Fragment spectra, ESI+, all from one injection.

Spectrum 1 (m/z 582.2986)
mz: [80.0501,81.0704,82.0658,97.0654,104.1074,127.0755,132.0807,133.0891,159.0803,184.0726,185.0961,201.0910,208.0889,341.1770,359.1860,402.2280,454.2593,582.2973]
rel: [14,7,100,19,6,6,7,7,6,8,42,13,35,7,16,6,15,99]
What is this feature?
By mass alone: 127.0755 C7H11O2+, 104.1074 C5H14NO+, 97.0654 C6H9O+, 82.0658 C5H8N+, 81.0704 C6H9+, 80.0501 C5H6N+. RT 531 s.

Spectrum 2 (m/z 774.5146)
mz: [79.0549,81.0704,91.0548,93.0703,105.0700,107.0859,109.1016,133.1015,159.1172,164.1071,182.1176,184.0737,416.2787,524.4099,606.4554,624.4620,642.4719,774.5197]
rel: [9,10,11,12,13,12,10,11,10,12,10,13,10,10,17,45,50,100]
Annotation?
By mass alone: 164.1071 C10H14NO+, 159.1172 C12H15+, 109.1016 C8H13+, 107.0859 C8H11+, 105.0700 C8H9+, 93.0703 C7H9+, 91.0548 C7H7+, 81.0704 C6H9+, 79.0549 C6H7+. Possible markers: 91.0548 (benzyl or tropylium). RT 539 s.

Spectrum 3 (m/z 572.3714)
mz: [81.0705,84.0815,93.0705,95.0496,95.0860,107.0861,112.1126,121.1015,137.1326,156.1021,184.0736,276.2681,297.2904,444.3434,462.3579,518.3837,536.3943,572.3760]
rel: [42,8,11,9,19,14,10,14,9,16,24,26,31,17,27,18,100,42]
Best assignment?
By mass alone: 156.1021 C8H14NO2+, 137.1326 C10H17+, 121.1015 C9H13+, 112.1126 C7H14N+, 107.0861 C8H11+, 95.0860 C7H11+, 95.0496 C6H7O+, 93.0705 C7H9+, 84.0815 C5H10N+, 81.0705 C6H9+. RT 540 s.

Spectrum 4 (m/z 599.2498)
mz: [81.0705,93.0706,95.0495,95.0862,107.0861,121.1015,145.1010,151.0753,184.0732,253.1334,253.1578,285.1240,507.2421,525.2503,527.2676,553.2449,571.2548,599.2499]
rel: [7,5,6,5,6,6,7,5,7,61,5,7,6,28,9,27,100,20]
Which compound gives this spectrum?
Ion formula C33H35N4O7+; adduct and structure open. RT 542 s.

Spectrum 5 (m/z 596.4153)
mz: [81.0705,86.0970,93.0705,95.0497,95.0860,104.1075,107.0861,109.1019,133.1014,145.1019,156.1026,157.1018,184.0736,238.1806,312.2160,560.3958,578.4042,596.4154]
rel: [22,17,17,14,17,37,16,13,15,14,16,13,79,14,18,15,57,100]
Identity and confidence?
Neutral losses: 2 H2O to 560.3958. By mass alone: 157.1018 C12H13+, 156.1026 C8H14NO2+, 109.1019 C8H13+, 107.0861 C8H11+, 104.1075 C5H14NO+, 95.0860 C7H11+, 95.0497 C6H7O+, 93.0705 C7H9+, 86.0970 C5H12N+, 81.0705 C6H9+. Possible markers: 104.1075 (choline). RT 554 s.

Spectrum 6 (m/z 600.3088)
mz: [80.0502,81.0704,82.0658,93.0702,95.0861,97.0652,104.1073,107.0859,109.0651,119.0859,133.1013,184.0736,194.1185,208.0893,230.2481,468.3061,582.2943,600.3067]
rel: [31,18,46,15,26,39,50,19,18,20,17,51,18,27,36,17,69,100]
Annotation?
By mass alone: 119.0859 C9H11+, 109.0651 C7H9O+, 107.0859 C8H11+, 104.1073 C5H14NO+, 97.0652 C6H9O+, 95.0861 C7H11+, 93.0702 C7H9+, 82.0658 C5H8N+, 81.0704 C6H9+, 80.0502 C5H6N+. Possible markers: 104.1073 (choline). RT 562 s.

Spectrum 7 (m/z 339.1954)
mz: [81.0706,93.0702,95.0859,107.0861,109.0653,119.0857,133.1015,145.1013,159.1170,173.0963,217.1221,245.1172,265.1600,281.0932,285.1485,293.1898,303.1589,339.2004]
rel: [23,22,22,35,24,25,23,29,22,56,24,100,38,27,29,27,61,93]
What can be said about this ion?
By mass alone: 173.0963 C12H13O+, 159.1170 C12H15+, 119.0857 C9H11+, 109.0653 C7H9O+, 107.0861 C8H11+, 95.0859 C7H11+, 93.0702 C7H9+, 81.0706 C6H9+. RT 563 s.

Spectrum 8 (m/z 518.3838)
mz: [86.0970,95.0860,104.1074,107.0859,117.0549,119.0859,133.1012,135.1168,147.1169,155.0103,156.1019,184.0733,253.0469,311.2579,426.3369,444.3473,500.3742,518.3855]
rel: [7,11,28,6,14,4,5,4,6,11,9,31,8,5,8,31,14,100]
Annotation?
Neutral losses: H2O to 500.3742. By mass alone: 147.1169 C11H15+, 119.0859 C9H11+, 117.0549 C5H9O3+, 107.0859 C8H11+, 104.1074 C5H14NO+, 95.0860 C7H11+, 86.0970 C5H12N+. Possible markers: 104.1074 (choline). RT 591 s.

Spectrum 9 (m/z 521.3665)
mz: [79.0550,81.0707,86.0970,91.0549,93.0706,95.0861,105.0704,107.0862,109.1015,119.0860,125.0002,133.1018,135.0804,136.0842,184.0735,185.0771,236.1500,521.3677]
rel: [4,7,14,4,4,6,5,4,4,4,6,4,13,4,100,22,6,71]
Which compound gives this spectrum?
By mass alone: 135.0804 C9H11O+, 95.0861 C7H11+, 86.0970 C5H12N+. RT 597 s.

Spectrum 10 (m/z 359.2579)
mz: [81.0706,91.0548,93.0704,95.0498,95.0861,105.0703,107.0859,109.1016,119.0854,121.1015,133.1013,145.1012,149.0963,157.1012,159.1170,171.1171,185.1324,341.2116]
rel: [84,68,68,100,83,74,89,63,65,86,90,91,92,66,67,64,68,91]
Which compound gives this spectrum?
A weak lead: FA 22:6;O methyl ester, C23H34O3, [M+H]+. (p = 0.54). RT 598 s.
Annotated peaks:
  185.1324 C14H17+
  171.1171 C13H15+
  159.1170 C12H15+
  157.1012 C12H13+
  149.0963 C10H13O+
  121.1015 C9H13+
  119.0854 C9H11+
  109.1016 C8H13+
  107.0859 C8H11+
  105.0703 C8H9+
  95.0861 C7H11+
  95.0498 C6H7O+
  93.0704 C7H9+
  91.0548 C7H7+
  81.0706 C6H9+

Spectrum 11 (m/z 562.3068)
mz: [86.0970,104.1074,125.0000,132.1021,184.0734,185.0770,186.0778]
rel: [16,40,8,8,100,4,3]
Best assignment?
By mass alone: 132.1021 C6H14NO2+, 104.1074 C5H14NO+, 86.0970 C5H12N+. Possible markers: 104.1074 (choline). RT 606 s.

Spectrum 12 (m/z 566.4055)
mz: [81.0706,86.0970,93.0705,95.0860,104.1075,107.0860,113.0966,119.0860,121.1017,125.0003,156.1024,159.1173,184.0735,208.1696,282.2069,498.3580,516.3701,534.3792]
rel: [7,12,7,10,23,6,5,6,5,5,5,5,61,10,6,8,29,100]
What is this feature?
By mass alone: 159.1173 C12H15+, 156.1024 C8H14NO2+, 121.1017 C9H13+, 119.0860 C9H11+, 113.0966 C7H13O+, 107.0860 C8H11+, 104.1075 C5H14NO+, 95.0860 C7H11+, 93.0705 C7H9+, 86.0970 C5H12N+, 81.0706 C6H9+. Possible markers: 104.1075 (choline). RT 611 s.

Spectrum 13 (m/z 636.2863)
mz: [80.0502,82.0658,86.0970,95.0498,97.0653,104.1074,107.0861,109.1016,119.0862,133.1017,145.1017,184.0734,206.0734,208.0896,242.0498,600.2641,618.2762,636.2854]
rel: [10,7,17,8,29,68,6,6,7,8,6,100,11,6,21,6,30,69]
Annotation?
Candidate ion formulas, none certain: C32H48NO8P2+ 0.88. The first would be C32H47NO8P2 as [M+H]+. Assuming C32H48NO8P2+: assigned ions: 618.2762 C32H46NO7P2+, 600.2641 C32H44NO6P2+, 184.0734 C5H15NO4P+, 119.0862 C9H11+, 109.1016 C8H13+, 107.0861 C8H11+, 104.1074 C5H14NO+, 97.0653 C6H9O+, 95.0498 C6H7O+, 86.0970 C5H12N+, 82.0658 C5H8N+, 80.0502 C5H6N+. RT 611 s.

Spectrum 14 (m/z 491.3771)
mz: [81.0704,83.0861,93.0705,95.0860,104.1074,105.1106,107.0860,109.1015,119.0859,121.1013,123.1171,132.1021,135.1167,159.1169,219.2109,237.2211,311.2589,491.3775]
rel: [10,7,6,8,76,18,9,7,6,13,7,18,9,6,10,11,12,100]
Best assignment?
Likely LDGCC 16:0, CCCCCCCCCCCCCCCC(=O)OCC(O)COC(OCC[N+](C)(C)C)C(=O)[O-] or a close isomer (C26H51NO7, [M+H]+). The selected precursor is its M+1 isotope peak. (p = 0.74). RT 613 s.

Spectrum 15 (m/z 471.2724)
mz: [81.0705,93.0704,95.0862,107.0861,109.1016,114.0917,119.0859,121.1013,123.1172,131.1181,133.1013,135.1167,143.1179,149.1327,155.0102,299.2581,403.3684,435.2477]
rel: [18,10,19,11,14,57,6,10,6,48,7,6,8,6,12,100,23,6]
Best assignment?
By mass alone: 149.1327 C11H17+, 131.1181 C6H15N2O+, 123.1172 C9H15+, 121.1013 C9H13+, 119.0859 C9H11+, 114.0917 C6H12NO+, 109.1016 C8H13+, 107.0861 C8H11+, 95.0862 C7H11+, 93.0704 C7H9+, 81.0705 C6H9+. RT 615 s.

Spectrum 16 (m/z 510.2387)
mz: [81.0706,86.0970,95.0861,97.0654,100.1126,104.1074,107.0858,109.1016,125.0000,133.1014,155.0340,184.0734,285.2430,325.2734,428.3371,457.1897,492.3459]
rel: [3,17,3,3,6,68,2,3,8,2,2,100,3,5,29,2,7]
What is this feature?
By mass alone: 104.1074 C5H14NO+, 100.1126 C6H14N+, 86.0970 C5H12N+. Possible markers: 104.1074 (choline). RT 624 s.

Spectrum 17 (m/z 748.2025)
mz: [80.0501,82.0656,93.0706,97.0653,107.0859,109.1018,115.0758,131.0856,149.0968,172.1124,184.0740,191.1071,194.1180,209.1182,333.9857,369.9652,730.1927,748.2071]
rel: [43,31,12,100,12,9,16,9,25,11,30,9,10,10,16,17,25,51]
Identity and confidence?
By mass alone: 172.1124 C12H14N+, 149.0968 C10H13O+, 131.0856 C10H11+, 115.0758 C6H11O2+, 109.1018 C8H13+, 107.0859 C8H11+, 97.0653 C6H9O+, 93.0706 C7H9+, 82.0656 C5H8N+, 80.0501 C5H6N+. RT 644 s.

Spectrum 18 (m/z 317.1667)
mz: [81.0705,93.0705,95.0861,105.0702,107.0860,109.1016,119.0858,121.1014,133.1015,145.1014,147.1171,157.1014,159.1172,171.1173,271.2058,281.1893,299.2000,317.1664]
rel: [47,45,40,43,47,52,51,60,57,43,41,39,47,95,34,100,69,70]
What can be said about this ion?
Ion formula probably C20H26ClO+. (p = 0.53). RT 648 s.
Annotated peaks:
  317.1664 precursor
  171.1173 C13H15+
  159.1172 C12H15+
  157.1014 C12H13+
  147.1171 C11H15+
  121.1014 C9H13+
  119.0858 C9H11+
  109.1016 C8H13+
  107.0860 C8H11+
  105.0702 C8H9+
  95.0861 C7H11+
  93.0705 C7H9+
  81.0705 C6H9+

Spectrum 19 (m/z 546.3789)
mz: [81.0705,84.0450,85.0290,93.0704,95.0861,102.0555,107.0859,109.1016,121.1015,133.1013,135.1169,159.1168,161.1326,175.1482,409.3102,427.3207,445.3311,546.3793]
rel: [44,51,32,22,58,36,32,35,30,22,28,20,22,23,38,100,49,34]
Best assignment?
Ion formula C32H52NO6+; adduct and structure open. (p = 0.98). RT 669 s.
Annotated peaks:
  546.3793 precursor
  175.1482 C13H19+
  161.1326 C12H17+
  159.1168 C12H15+
  135.1169 C10H15+
  121.1015 C9H13+
  109.1016 C8H13+
  107.0859 C8H11+
  102.0555 C4H8NO2+
  95.0861 C7H11+
  93.0704 C7H9+
  85.0290 C4H5O2+
  84.0450 C4H6NO+
  81.0705 C6H9+

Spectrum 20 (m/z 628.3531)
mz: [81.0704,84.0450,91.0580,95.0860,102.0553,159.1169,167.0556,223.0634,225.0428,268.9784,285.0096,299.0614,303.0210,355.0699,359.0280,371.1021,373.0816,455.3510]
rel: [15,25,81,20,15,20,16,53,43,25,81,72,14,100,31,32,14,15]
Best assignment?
By mass alone: 102.0553 C4H8NO2+, 95.0860 C7H11+, 84.0450 C4H6NO+, 81.0704 C6H9+. Possible markers: 84.0450 (glutamate or glutamine fragment). RT 686 s.

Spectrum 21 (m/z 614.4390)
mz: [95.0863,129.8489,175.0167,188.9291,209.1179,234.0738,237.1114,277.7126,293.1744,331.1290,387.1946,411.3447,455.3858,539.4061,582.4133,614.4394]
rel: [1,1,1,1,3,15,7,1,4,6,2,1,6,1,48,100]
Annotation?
Ion formula probably C35H61NNaO6+. (p = 0.65). RT 706 s.
Annotated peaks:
  614.4394 precursor
  582.4133 C34H57NNaO5+ (CH4O lost)
  237.1114 C11H18NaO4+
  234.0738 C10H13NNaO4+
  209.1179 C12H17O3+

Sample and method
Source given for the study: environmental samples
Mass spectrometer: Q Exactive
Preparation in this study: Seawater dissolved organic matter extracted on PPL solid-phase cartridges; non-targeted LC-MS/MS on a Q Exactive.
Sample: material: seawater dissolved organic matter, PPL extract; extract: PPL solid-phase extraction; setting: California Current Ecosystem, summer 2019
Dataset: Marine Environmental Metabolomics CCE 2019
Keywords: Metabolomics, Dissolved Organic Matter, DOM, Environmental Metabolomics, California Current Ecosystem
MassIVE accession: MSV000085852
